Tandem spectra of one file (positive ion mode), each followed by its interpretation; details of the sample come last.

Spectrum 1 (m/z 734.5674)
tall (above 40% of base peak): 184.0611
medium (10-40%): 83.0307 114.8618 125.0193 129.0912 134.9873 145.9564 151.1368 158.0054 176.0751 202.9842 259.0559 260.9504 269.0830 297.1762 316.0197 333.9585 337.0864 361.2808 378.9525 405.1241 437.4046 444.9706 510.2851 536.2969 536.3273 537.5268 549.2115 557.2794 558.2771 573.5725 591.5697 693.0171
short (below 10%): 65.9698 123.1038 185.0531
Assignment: Ion formula probably C40H81NO8P+. Retention 7.7 min.

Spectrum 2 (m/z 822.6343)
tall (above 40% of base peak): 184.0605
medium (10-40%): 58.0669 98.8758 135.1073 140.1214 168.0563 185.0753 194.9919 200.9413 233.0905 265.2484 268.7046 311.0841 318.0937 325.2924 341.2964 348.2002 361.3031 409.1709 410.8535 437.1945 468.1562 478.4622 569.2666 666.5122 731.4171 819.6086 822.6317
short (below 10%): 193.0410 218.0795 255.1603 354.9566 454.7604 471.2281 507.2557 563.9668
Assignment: Ion formula probably C48H89NO7P+. This scan alone may not settle the call. Retention 8.0 min.

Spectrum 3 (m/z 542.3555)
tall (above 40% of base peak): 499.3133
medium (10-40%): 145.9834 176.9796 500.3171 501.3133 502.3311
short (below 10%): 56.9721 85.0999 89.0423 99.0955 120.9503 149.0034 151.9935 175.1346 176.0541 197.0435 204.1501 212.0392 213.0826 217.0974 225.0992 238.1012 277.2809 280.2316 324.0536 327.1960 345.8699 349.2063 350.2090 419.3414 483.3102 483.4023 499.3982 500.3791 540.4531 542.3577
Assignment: Ion formula probably C27H54NNaO6P+. This scan alone may not settle the call. Retention 8.4 min.

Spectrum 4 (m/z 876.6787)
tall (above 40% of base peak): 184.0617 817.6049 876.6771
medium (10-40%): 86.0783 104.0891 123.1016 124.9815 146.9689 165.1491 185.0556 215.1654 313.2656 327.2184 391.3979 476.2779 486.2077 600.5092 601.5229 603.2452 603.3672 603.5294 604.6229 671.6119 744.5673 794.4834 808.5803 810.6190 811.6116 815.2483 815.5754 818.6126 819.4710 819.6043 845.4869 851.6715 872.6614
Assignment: Ion formula probably C52H95NO7P+. This scan alone may not settle the call. Retention 9.0 min.

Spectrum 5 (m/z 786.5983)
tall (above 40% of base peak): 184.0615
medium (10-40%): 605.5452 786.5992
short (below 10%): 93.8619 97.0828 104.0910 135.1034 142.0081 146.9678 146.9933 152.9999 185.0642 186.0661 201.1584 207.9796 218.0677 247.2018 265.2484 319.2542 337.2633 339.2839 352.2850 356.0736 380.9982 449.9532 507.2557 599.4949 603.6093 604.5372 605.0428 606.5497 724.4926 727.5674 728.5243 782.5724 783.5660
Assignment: Ion formula probably C44H85NO8P+. This scan alone may not settle the call. Confidence 0.77. Retention 8.0 min.
Peaks: 786.5992 precursor; 728.5243 C40H75NO8P+ loss of C4H10; 727.5674 C42H80O7P+ loss of C2H5NO; 352.2850 C21H38NO3+

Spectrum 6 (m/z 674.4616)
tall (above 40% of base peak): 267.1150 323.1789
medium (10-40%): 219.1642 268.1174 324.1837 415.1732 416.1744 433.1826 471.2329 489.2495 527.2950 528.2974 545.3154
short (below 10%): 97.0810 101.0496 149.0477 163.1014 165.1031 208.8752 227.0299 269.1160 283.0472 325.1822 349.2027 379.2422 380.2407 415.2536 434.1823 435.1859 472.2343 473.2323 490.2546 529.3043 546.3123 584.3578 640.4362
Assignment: Ion formula probably C39H64NO8+. This ion alone may not settle the call. Confidence 0.60. Retention 8.5 min.
Peaks: 489.2495 C27H37O8+; 434.1823 C22H28NO8+; 433.1826 C23H29O8+; 349.2027 C20H29O5+; 323.1789 C25H23+; 267.1150 C21H15+

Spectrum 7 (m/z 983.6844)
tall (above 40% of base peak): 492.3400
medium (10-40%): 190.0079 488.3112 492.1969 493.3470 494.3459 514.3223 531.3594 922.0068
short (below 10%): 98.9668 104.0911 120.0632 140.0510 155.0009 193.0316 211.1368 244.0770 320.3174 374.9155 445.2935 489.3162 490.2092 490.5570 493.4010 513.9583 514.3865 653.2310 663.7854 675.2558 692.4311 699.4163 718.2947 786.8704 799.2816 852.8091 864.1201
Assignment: A weak lead: LPE O-20:2, C25H50NO6P, [2M+H]+. This ion alone may not settle the call. Confidence 0.55. Retention 7.7 min.
Peaks: 488.3112 C25H47NO6P+; 244.0770 C17H10NO+

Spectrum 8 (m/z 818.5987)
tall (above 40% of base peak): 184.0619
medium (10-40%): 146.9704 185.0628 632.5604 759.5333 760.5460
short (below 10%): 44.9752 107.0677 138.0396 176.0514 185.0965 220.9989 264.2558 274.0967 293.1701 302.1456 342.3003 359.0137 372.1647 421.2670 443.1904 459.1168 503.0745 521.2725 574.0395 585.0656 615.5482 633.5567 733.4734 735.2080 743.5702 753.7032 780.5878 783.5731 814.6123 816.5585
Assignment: Ion formula probably C48H85NO7P+. This scan alone may not settle the call. Retention 8.3 min.

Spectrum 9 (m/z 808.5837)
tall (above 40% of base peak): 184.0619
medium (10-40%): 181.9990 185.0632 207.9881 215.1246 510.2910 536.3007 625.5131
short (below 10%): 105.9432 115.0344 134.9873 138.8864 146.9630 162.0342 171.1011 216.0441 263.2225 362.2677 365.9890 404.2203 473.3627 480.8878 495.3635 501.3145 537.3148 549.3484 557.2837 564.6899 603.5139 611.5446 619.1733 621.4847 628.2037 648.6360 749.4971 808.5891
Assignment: Ion formula probably C46H83NO8P+. This scan alone may not settle the call. Retention 7.7 min.

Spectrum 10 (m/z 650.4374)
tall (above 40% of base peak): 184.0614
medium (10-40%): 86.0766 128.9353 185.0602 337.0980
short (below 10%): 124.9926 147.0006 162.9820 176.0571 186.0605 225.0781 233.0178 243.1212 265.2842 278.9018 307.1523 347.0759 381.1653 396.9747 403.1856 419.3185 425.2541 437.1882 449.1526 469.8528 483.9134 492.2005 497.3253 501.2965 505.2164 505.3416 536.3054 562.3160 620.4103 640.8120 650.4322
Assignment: A weak lead: PC 25:1;O, C33H64NO9P, [M+H]+. This scan alone may not settle the call. Confidence 0.69. Retention 7.9 min.
Peaks: 650.4322 precursor; 505.3416 C30H50O4P+; 497.3253 C24H50O8P+; 381.1653 C16H30O8P+; 307.1523 C17H23O5+; 243.1212 C12H19O5+; 185.0602 C12H9O2+

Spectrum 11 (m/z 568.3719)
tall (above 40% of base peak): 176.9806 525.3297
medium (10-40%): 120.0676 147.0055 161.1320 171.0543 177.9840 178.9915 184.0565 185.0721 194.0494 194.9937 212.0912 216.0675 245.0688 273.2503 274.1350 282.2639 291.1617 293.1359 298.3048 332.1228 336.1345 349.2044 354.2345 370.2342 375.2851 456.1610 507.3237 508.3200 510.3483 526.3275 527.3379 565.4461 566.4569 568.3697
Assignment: Precursor loses C3H6 to 526.3275. Retention 8.6 min.

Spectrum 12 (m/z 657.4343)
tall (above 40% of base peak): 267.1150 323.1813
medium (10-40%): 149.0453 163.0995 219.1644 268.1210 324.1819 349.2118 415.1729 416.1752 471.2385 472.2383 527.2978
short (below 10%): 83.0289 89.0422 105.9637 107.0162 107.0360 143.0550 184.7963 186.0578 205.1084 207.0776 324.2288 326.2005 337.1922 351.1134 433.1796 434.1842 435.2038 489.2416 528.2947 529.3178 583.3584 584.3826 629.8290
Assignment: Ion formula probably C39H61O8+. This scan alone may not settle the call. Confidence 0.72. Retention 8.5 min.
Peaks: 529.3178 C31H45O7+; 527.2978 C31H43O7+; 471.2385 C27H35O7+; 435.2038 C23H31O8+; 415.1729 C23H27O7+; 323.1813 C25H23+; 267.1150 C21H15+; 205.1084 C9H17O5+; 149.0453 C5H9O5+
Candidates for C39H60O8 [M+H]+, with the chance of each: CC(C)(C)c1cc(CCC(=O)OCC(CO)(CO)COC(=O)CCc2cc(C(C)(C)C)c(O)c(C(C)(C)C)c2)cc(C(C)(C)C)c1O: 24%; CC(C)(C)c1cc(CCC(=O)OCC(C)(COC(=O)CCc2cc(C(C)(C)C)c(O)c(C(C)(C)C)c2)C(O)O)cc(C(C)(C)C)c1O: 7%; CC(C)(C)c1cc(CCC(=O)OCOCCCOCOC(=O)CCc2cc(C(C)(C)C)c(O)c(C(C)(C)C)c2)cc(C(C)(C)C)c1O: 3%; none of these: 66%

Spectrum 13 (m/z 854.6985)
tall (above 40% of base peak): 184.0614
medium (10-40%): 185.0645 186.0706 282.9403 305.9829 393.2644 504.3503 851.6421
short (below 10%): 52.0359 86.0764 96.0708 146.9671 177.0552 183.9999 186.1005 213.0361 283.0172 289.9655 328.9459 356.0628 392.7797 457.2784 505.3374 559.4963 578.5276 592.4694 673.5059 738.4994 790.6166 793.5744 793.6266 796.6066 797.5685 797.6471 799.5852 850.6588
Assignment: Ion formula probably C50H97NO7P+. This scan alone may not settle the call. Confidence 0.72. Retention 8.7 min.
Peaks: 797.6471 C47H90O7P+ loss of C3H7N; 592.4694 C32H67NO6P+; 578.5276 C33H73NO4P+; 183.9999 C3H7NO6P+; 177.0552 C10H9O3+

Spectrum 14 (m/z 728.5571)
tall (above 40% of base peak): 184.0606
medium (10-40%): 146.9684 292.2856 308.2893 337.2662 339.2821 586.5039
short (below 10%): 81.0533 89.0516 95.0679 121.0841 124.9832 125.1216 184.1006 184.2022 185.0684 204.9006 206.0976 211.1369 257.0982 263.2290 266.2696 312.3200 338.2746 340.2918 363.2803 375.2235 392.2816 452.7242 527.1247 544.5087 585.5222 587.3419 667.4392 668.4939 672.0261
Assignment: Ion formula probably C41H79NO7P+. Confidence 0.65. Retention 8.7 min.
Peaks: 585.5222 C39H69O3+; 544.5087 C36H66NO2+; 392.2816 C23H38NO4+; 206.0976 C15H12N+

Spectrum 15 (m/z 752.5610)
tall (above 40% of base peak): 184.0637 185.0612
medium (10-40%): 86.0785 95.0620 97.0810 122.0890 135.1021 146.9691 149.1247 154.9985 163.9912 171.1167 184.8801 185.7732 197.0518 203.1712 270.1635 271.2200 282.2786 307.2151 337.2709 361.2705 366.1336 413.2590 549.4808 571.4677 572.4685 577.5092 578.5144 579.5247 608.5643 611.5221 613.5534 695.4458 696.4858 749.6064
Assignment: Ion formula probably C43H79NO7P+. Retention 8.9 min.
Peaks: 613.5534 C41H73O3+; 578.5144 C36H68NO4+; 572.4685 C36H62NO4+; 307.2151 C18H29NO3+•; 282.2786 C18H36NO+; 171.1167 C13H15+; 135.1021 C6H15O3+

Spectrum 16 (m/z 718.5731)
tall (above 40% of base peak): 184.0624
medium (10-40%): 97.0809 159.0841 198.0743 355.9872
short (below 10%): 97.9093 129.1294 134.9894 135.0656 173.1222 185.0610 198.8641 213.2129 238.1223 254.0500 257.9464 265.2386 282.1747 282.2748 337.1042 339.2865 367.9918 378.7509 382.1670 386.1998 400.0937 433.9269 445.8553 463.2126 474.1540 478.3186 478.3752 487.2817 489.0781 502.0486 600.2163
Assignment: Ion formula probably C40H81NO7P+. This scan alone may not settle the call. Much of the strong signal is not assigned to this ion. Retention 8.1 min.

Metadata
Organism: Homo sapiens
Mass spectrometer: maXis
Method: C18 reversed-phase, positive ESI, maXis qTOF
Material: sputum
Project: Cross Sectional CF Sputum Samples
Keywords: cystic fibrosis, sputum
Accession: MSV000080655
